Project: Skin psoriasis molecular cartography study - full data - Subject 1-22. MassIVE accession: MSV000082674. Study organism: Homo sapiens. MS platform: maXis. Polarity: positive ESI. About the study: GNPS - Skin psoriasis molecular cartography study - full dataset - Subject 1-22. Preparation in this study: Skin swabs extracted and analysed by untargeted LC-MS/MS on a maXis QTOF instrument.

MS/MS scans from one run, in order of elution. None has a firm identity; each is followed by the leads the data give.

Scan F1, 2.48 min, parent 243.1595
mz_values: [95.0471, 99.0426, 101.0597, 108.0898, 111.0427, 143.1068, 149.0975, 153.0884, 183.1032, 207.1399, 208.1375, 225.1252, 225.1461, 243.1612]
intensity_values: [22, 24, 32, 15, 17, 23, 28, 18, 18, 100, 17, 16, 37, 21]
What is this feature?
Ion formula C13H23O4+; adduct and structure open. This scan alone may not settle the call.

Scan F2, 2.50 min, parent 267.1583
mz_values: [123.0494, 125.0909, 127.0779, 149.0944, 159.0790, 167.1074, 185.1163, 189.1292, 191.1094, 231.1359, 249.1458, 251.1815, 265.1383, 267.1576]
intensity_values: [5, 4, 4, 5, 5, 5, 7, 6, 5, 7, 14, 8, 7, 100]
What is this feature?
Neutral losses: 2 H2O to 231.1359. No formula scored well. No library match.

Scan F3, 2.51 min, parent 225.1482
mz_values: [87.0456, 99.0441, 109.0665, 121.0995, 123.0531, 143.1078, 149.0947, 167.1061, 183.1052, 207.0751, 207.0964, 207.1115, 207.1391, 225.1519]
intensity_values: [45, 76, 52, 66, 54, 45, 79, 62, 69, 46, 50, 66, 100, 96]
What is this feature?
Ion formula C13H21O3+; adduct and structure open.

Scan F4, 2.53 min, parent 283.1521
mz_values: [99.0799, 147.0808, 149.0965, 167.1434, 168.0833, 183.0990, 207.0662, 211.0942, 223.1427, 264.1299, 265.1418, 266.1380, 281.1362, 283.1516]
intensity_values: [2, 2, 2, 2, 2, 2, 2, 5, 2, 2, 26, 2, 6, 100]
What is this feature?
Ion formula probably C15H23O5+. This scan alone may not settle the call.
Peak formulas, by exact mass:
m/z 99.0799 C6H11O+
m/z 147.0808 C10H11O+
m/z 149.0965 C10H13O+
m/z 167.1434 C11H19O+
m/z 265.1418 C15H21O4+ (loss of H2O)
m/z 283.1516 C15H23O5+ precursor
Structure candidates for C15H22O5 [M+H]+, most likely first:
CCC1(C)C=C2C(=O)C(C)(C)C(=O)C(C)(C)C2(O)OO1: 0.07
COC12OOC(C)(C)C=C1C(=O)C(C)(C)C(=O)C2(C)C: 0.05
CC1CC(=O)C2=C1C(O)C1(C(C)C)OOC2(C)CC1O: 0.04
not listed: 0.84

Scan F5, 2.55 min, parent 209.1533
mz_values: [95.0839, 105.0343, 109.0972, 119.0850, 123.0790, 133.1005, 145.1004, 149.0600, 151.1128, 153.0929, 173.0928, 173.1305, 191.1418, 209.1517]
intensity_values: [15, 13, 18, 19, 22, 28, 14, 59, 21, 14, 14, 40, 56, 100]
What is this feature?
Ion formula C13H21O2+; adduct and structure open.

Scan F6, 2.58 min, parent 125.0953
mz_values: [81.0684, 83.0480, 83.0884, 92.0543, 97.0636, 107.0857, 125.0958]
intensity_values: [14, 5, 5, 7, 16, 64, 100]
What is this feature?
Likely formula C8H12O ([M+H]+, ion C8H13O+). This scan alone may not settle the call.
Peak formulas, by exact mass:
m/z 83.0480 C5H7O+ (loss of C3H6)
m/z 97.0636 C6H9O+ (loss of C2H4)
m/z 107.0857 C8H11+ (loss of H2O)
m/z 125.0958 C8H13O+ precursor
Structure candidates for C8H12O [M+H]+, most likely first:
2,3-Dimethyl-2-cyclohexen-1-one, CC1=C(C)C(=O)CCC1: 0.25
3,5,5-trimethyl-2-cyclopenten-1-one, CC1=CC(=O)C(C)(C)C1: 0.07
4,6-dimethylcyclohex-3-en-1-one, CC1=CCC(=O)C(C)C1: 0.05
not listed: 0.63

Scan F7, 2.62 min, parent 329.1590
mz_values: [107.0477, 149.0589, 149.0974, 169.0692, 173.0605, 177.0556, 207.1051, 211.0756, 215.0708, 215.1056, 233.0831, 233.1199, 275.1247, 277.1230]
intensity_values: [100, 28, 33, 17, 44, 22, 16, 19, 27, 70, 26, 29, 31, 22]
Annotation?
Ion formula probably C16H25O7+. This scan alone may not settle the call.

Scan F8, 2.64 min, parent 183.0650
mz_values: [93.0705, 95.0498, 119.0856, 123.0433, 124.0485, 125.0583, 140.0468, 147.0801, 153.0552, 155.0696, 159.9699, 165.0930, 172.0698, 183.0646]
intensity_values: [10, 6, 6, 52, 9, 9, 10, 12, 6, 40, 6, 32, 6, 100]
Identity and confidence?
Likely formula C9H10O4 ([M+H]+, ion C9H11O4+).
Peak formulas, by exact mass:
m/z 93.0705 C7H9+ (loss of C2H2O4)
m/z 95.0498 C6H7O+ (loss of C3H4O3)
m/z 123.0433 C7H7O2+ (loss of C2H4O2)
m/z 140.0468 C7H8O3+•
m/z 153.0552 C8H9O3+ (loss of CH2O)
m/z 155.0696 C8H11O3+ (loss of CO)
m/z 183.0646 C9H11O4+ precursor
Structure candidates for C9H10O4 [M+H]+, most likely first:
Syringaldehyde, COc1cc(C=O)cc(OC)c1O: 0.10
2-hydroxy-4,6-dimethoxybenzaldehyde, COc1cc(O)c(C=O)c(OC)c1: 0.04
not listed: 0.86

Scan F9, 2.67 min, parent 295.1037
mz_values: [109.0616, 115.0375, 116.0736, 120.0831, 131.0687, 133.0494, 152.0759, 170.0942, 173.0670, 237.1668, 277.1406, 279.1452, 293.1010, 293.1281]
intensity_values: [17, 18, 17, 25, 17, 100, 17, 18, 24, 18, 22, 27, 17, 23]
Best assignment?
Ion formula probably C11H19O9+. This scan alone may not settle the call. Some main peaks are unassigned, so the spectrum may be mixed.

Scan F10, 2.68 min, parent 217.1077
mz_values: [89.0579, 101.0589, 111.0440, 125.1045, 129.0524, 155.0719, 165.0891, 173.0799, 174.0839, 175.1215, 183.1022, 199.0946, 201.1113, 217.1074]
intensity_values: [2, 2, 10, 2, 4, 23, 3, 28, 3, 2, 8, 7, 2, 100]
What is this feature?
Ion formula C10H17O5+; adduct and structure open. This scan alone may not settle the call.

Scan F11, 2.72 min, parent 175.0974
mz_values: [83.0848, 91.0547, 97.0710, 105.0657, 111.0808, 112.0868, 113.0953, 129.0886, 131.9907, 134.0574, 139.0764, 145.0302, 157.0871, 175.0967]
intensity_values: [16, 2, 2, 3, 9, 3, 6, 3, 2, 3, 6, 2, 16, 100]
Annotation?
Ion formula C8H15O4+; adduct and structure open. This scan alone may not settle the call.
Peak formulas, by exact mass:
m/z 83.0848 C6H11+ (loss of C2H4O4)
m/z 91.0547 C7H7+ (loss of CH8O4)
m/z 111.0808 C7H11O+ (loss of CH2O2 + H2O)
m/z 113.0953 C7H13O+ (loss of CH2O3)
m/z 139.0764 C8H11O2+ (loss of 2 H2O)
m/z 175.0967 C8H15O4+ precursor

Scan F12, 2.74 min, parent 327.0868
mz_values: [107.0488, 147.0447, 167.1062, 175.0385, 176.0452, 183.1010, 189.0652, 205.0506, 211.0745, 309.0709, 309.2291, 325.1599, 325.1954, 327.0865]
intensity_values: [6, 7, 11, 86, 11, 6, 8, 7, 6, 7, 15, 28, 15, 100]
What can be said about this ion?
Ion formula probably C18H15O6+.
Peak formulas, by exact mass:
m/z 107.0488 C7H7O+
m/z 147.0447 C9H7O2+
m/z 175.0385 C10H7O3+
m/z 176.0452 C10H8O3+•
m/z 205.0506 C11H9O4+
m/z 211.0745 C14H11O2+
m/z 327.0865 C18H15O6+ precursor

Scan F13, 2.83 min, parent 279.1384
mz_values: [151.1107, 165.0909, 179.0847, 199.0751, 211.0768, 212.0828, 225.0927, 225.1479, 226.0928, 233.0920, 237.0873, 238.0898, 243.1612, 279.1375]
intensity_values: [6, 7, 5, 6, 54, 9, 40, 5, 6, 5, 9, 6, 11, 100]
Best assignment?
Ion formula probably C19H19O2+. This scan alone may not settle the call.

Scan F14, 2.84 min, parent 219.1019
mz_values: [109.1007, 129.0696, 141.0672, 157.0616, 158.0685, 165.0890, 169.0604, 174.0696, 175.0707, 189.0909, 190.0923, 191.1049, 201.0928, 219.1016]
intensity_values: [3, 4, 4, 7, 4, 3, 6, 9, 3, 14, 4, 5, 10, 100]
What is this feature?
Likely formula C13H14O3 ([M+H]+, ion C13H15O3+).

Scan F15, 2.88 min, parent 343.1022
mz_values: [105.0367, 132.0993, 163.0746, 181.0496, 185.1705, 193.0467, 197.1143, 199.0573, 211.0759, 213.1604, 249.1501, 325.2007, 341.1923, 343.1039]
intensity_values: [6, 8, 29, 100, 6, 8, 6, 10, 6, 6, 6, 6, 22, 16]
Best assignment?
Ion formula probably C15H19O9+.
Peak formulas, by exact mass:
m/z 163.0746 C10H11O2+
m/z 181.0496 C9H9O4+
m/z 211.0759 C14H11O2+
m/z 343.1039 C15H19O9+ precursor
